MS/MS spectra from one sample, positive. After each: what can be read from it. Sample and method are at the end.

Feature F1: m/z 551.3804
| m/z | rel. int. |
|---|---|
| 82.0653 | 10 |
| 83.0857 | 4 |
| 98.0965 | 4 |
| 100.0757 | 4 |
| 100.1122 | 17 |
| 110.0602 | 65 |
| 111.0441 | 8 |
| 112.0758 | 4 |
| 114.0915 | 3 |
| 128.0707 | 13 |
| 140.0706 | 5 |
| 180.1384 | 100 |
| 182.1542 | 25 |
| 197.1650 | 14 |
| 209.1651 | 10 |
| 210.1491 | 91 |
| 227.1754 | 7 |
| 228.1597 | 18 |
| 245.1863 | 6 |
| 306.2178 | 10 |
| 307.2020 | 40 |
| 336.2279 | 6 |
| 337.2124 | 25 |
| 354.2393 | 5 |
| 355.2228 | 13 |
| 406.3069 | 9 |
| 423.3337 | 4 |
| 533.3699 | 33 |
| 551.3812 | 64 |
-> Likely formula C29H50N4O6 ([M+H]+, ion C29H51N4O6+). RT 359 s.
Peak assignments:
  m/z 82.0653 C5H8N+
  m/z 83.0857 C6H11+
  m/z 98.0965 C6H12N+
  m/z 100.1122 C6H14N+
  m/z 110.0602 C6H8NO+
  m/z 111.0441 C6H7O2+
  m/z 112.0758 C6H10NO+
  m/z 128.0707 C6H10NO2+
  m/z 140.0706 C7H10NO2+
  m/z 180.1384 C11H18NO+
  m/z 182.1542 C11H20NO+
  m/z 197.1650 C11H21N2O+
  m/z 209.1651 C12H21N2O+
  m/z 210.1491 C12H20NO2+
  m/z 227.1754 C12H23N2O2+
  m/z 228.1597 C12H22NO3+
  m/z 245.1863 C12H25N2O3+
  m/z 306.2178 C17H28N3O2+
  m/z 307.2020 C17H27N2O3+
  m/z 336.2279 C18H30N3O3+
  m/z 337.2124 C18H29N2O4+
  m/z 354.2393 C18H32N3O4+ (loss of C11H19NO2)
  m/z 355.2228 C18H31N2O5+ (loss of C11H20N2O)
  m/z 406.3069 C23H40N3O3+ (loss of C6H11NO3)
  m/z 533.3699 C29H49N4O5+ (loss of H2O)
  m/z 551.3812 precursor

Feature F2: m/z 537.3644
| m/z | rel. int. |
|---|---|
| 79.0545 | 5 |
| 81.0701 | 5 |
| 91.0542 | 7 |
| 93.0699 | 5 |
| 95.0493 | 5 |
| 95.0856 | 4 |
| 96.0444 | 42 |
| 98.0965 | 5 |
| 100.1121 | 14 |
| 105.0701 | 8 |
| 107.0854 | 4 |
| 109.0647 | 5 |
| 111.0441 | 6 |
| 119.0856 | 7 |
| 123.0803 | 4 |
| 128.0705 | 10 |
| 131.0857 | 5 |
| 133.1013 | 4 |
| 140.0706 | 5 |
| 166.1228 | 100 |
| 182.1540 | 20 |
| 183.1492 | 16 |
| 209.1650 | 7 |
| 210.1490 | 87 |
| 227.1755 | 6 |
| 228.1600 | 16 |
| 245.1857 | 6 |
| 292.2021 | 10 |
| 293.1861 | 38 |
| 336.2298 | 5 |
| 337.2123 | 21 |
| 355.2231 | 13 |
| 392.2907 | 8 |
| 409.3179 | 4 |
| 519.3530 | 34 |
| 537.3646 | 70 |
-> Likely formula C28H48N4O6 ([M+H]+, ion C28H49N4O6+). RT 342 s.
Peak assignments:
  m/z 79.0545 C6H7+
  m/z 81.0701 C6H9+
  m/z 91.0542 C7H7+
  m/z 93.0699 C7H9+
  m/z 95.0493 C6H7O+
  m/z 95.0856 C7H11+
  m/z 96.0444 C5H6NO+
  m/z 98.0965 C6H12N+
  m/z 100.1121 C6H14N+
  m/z 105.0701 C8H9+
  m/z 109.0647 C7H9O+
  m/z 111.0441 C6H7O2+
  m/z 119.0856 C9H11+
  m/z 128.0705 C6H10NO2+
  m/z 131.0857 C10H11+
  m/z 133.1013 C10H13+
  m/z 140.0706 C7H10NO2+
  m/z 166.1228 C10H16NO+
  m/z 182.1540 C11H20NO+
  m/z 183.1492 C10H19N2O+
  m/z 209.1650 C12H21N2O+
  m/z 210.1490 C12H20NO2+
  m/z 227.1755 C12H23N2O2+
  m/z 228.1600 C12H22NO3+
  m/z 245.1857 C12H25N2O3+
  m/z 292.2021 C16H26N3O2+
  m/z 293.1861 C16H25N2O3+
  m/z 337.2123 C18H29N2O4+
  m/z 355.2231 C18H31N2O5+ (loss of C10H18N2O)
  m/z 392.2907 C22H38N3O3+ (loss of C6H11NO3)
  m/z 409.3179 C22H41N4O3+ (loss of C6H8O3)
  m/z 519.3530 C28H47N4O5+ (loss of H2O)
  m/z 537.3646 precursor

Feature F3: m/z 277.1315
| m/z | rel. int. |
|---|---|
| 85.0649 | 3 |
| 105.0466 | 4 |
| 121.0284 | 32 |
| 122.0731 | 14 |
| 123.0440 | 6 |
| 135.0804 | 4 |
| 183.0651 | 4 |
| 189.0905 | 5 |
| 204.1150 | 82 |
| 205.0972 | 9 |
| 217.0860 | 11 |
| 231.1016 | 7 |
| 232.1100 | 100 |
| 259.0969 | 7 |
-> Reads as calcium adduct ion (CaC9H23N3O4+). RT 352 s.

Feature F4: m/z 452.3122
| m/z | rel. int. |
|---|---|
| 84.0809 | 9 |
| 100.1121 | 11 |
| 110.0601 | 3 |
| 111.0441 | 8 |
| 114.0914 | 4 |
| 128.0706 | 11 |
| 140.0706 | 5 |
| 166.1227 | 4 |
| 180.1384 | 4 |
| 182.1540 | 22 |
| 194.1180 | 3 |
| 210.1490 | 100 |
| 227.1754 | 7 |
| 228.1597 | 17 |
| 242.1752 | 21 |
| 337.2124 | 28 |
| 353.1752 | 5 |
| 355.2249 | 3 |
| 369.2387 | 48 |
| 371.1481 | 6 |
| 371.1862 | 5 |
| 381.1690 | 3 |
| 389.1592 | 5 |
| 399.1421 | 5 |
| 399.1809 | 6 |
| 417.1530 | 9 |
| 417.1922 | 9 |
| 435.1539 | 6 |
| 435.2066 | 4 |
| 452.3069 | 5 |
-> Ion formula probably C24H42N3O5+. RT 360 s.
Peak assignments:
  m/z 84.0809 C5H10N+
  m/z 100.1121 C6H14N+
  m/z 111.0441 C6H7O2+
  m/z 128.0706 C6H10NO2+
  m/z 140.0706 C7H10NO2+
  m/z 182.1540 C11H20NO+
  m/z 210.1490 C12H20NO2+
  m/z 227.1754 C12H23N2O2+
  m/z 228.1597 C12H22NO3+
  m/z 242.1752 C13H24NO3+
  m/z 337.2124 C18H29N2O4+ (loss of C6H13NO)
  m/z 369.2387 C19H33N2O5+ (loss of C5H9N)
  m/z 452.3069 precursor

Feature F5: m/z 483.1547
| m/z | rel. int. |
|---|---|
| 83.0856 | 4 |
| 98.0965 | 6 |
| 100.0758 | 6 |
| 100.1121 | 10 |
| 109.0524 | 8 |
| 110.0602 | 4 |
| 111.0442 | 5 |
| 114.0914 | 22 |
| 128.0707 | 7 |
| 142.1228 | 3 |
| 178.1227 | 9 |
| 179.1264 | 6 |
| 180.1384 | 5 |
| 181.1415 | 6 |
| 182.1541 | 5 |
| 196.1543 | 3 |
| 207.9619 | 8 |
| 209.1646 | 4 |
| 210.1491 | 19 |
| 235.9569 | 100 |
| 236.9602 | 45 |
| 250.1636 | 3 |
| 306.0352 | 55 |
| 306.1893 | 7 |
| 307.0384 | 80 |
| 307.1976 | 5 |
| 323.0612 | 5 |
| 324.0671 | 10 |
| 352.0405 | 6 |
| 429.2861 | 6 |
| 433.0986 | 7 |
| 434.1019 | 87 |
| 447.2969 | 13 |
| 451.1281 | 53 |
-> Mass differences fit CH4O to 451.1281. By mass alone: 128.0707 C6H10NO2+, 114.0914 C6H12NO+, 111.0442 C6H7O2+, 100.1121 C6H14N+, 100.0758 C5H10NO+, 98.0965 C6H12N+. RT 355 s.

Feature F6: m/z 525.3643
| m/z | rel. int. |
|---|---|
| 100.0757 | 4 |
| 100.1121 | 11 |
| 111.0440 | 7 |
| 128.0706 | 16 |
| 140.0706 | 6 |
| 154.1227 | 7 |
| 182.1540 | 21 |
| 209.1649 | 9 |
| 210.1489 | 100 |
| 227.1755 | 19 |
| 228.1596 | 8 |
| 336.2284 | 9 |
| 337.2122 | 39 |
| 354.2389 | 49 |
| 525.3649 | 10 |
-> Likely formula C27H48N4O6 ([M+H]+, ion C27H49N4O6+). RT 354 s.
Peak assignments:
  m/z 100.0757 C5H10NO+
  m/z 100.1121 C6H14N+
  m/z 111.0440 C6H7O2+
  m/z 128.0706 C6H10NO2+
  m/z 140.0706 C7H10NO2+
  m/z 154.1227 C9H16NO+
  m/z 182.1540 C11H20NO+
  m/z 209.1649 C12H21N2O+
  m/z 210.1489 C12H20NO2+
  m/z 227.1755 C12H23N2O2+
  m/z 228.1596 C12H22NO3+
  m/z 336.2284 C18H30N3O3+ (loss of C9H19NO3)
  m/z 337.2122 C18H29N2O4+ (loss of C9H20N2O2)
  m/z 354.2389 C18H32N3O4+ (loss of C9H17NO2)
  m/z 525.3649 precursor

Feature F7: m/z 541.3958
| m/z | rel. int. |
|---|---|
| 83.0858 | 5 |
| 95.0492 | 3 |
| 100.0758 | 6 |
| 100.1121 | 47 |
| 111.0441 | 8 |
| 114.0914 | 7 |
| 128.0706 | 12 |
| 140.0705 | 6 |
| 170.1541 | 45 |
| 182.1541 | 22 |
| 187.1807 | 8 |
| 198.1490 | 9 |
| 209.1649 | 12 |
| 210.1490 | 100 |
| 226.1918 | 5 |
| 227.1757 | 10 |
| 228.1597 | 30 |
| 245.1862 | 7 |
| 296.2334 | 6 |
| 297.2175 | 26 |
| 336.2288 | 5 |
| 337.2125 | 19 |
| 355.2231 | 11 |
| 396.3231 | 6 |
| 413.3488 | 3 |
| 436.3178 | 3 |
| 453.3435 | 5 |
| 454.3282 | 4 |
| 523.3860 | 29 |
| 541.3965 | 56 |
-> Ion formula probably C28H53N4O6+. RT 347 s.
Peak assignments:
  m/z 83.0858 C6H11+
  m/z 100.0758 C5H10NO+
  m/z 100.1121 C6H14N+
  m/z 111.0441 C6H7O2+
  m/z 114.0914 C6H12NO+
  m/z 128.0706 C6H10NO2+
  m/z 140.0705 C7H10NO2+
  m/z 170.1541 C10H20NO+
  m/z 182.1541 C11H20NO+
  m/z 187.1807 C10H23N2O+
  m/z 198.1490 C11H20NO2+
  m/z 209.1649 C12H21N2O+
  m/z 210.1490 C12H20NO2+
  m/z 226.1918 C12H24N3O+
  m/z 227.1757 C12H23N2O2+
  m/z 228.1597 C12H22NO3+
  m/z 245.1862 C12H25N2O3+
  m/z 296.2334 C16H30N3O2+
  m/z 297.2175 C16H29N2O3+
  m/z 336.2288 C18H30N3O3+
  m/z 337.2125 C18H29N2O4+
  m/z 355.2231 C18H31N2O5+ (loss of C10H22N2O)
  m/z 396.3231 C22H42N3O3+ (loss of C6H11NO3)
  m/z 453.3435 C24H45N4O4+ (loss of C4H8O2)
  m/z 454.3282 C24H44N3O5+ (loss of C4H9NO)
  m/z 523.3860 C28H51N4O5+ (loss of H2O)
  m/z 541.3965 precursor

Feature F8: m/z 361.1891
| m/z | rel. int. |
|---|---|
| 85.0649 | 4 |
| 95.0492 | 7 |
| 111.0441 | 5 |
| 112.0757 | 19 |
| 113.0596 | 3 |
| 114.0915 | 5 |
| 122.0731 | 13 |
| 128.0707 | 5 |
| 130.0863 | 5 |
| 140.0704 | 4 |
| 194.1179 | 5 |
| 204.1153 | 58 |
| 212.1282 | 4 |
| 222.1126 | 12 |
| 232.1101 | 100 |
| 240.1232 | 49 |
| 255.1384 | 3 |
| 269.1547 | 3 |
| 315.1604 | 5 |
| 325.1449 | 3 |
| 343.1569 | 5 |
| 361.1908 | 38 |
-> By mass alone: 112.0757 C6H10NO+, 111.0441 C6H7O2+, 95.0492 C6H7O+. RT 352 s.

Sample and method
Source given for the study: environmental samples
MS platform: Q Exactive
Preparation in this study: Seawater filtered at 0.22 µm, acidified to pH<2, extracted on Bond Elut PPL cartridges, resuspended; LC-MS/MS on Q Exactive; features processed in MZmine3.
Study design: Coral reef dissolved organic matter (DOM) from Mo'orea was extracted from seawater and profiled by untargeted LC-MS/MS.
Material: seawater DOM (PPL extract)
Method: Q Exactive LC-MS/MS, PPL extract
Setting: coral reef, Mo'orea
Dataset: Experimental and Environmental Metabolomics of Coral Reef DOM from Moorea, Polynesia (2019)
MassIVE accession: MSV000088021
